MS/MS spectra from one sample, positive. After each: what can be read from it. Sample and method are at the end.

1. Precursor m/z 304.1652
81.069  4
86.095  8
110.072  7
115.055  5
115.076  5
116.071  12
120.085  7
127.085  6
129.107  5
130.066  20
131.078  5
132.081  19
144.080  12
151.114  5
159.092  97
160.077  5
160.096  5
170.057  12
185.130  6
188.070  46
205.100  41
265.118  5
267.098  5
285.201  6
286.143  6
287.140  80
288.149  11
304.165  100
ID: Tentatively tryptophylvaline, CC(C)C(NC(=O)C(N)Cc1c[nH]c2ccccc12)C(=O)O or a related isomer (C16H21N3O3, [M+H]+). Likely class: Carboxylic acids and derivatives. (p = 0.54). Observed at 166 s.
Structure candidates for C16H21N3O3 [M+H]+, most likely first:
- tryptophylvaline, CC(C)C(NC(=O)C(N)Cc1c[nH]c2ccccc12)C(=O)O (54%)
- Val-trp, CC(C)C(N)C(=O)NC(Cc1c[nH]c2ccccc12)C(=O)O (11%)
- other (35%)
Peaks:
- m/z 110.072 C5H8N3+
- m/z 115.055 C9H7+
- m/z 115.076 C6H11O2+
- m/z 116.071 C5H10NO2+
- m/z 130.066 C9H8N+
- m/z 132.081 C9H10N+
- m/z 144.080 C10H10N+
- m/z 159.092 C10H11N2+
- m/z 160.077 C10H10NO+
- m/z 170.057 C6H8N3O3+
- m/z 185.130 C9H17N2O2+
- m/z 188.070 C11H10NO2+
- m/z 287.140 C16H19N2O3+ (NH3 lost)
- m/z 288.149 C16H20N2O3+•
- m/z 304.165 C16H22N3O3+ precursor

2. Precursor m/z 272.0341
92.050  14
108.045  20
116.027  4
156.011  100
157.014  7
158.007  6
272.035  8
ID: Ranked ion formulas (unconfirmed): C9H10N3O5S+ 0.55. The first would be C9H9N3O5S as [M+H]+. Assuming C9H10N3O5S+: fragments: 156.011 C6H6NO2S+, 108.045 C6H6NO+, 92.050 C6H6N+. Observed at 167 s.

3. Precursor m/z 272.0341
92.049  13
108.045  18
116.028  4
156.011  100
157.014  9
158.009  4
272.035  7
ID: Ranked ion formulas (unconfirmed): C9H10N3O5S+ 0.56. The first would be C9H9N3O5S as [M+H]+. Assuming C9H10N3O5S+: peaks explained: 158.009 C5H4NO5+, 156.011 C6H6NO2S+, 108.045 C6H6NO+, 92.049 C6H6N+. Observed at 168 s.

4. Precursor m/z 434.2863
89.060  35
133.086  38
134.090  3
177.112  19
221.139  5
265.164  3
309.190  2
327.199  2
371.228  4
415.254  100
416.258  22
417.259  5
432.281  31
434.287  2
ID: Tentatively Nonaethylene glycol, OCCOCCOCCOCCOCCOCCOCCOCCOCCO (C18H38O10, [M+NH4]+). The selected precursor is its M+2 isotope peak. (p = 0.60). Observed at 169 s.

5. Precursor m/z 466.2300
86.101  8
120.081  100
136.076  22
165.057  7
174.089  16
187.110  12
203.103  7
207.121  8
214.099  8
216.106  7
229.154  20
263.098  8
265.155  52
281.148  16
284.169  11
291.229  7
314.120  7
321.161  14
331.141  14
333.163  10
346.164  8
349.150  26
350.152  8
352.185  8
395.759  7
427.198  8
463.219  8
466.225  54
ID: Low-mass fragments fit 136.076 C8H10NO+, 120.081 C8H10N+. Possible markers: 136.076 (tyrosine immonium), 120.081 (phenylalanine immonium). Observed at 169 s.

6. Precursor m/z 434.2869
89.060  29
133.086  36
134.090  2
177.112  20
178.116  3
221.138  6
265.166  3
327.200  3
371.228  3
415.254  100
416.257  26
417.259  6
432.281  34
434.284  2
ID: Tentatively Nonaethylene glycol, OCCOCCOCCOCCOCCOCCOCCOCCOCCO (C18H38O10, [M+NH4]+). The selected precursor is its M+2 isotope peak. (p = 0.59). Observed at 169 s.

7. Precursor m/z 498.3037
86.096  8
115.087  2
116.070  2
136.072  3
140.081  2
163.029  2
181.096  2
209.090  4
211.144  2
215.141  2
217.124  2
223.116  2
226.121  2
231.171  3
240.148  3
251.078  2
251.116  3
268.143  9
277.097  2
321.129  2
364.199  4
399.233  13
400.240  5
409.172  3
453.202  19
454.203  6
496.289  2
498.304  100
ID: Low-mass fragments fit 115.087 C5H11N2O+, 86.096 C5H12N+. Possible markers: 86.096 (leucine or isoleucine immonium). Observed at 170 s.

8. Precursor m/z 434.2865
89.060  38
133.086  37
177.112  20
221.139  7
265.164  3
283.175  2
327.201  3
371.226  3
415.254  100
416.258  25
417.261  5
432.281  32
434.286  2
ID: Tentatively Nonaethylene glycol, OCCOCCOCCOCCOCCOCCOCCOCCOCCO (C18H38O10, [M+NH4]+). The selected precursor is its M+2 isotope peak. (p = 0.60). Observed at 170 s.

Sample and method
Organism: Homo sapiens
Instrument: maXis
Study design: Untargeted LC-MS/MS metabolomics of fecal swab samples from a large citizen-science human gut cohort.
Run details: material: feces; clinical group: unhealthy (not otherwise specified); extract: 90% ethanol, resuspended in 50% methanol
Data set: AmericanGut3K dataset
MassIVE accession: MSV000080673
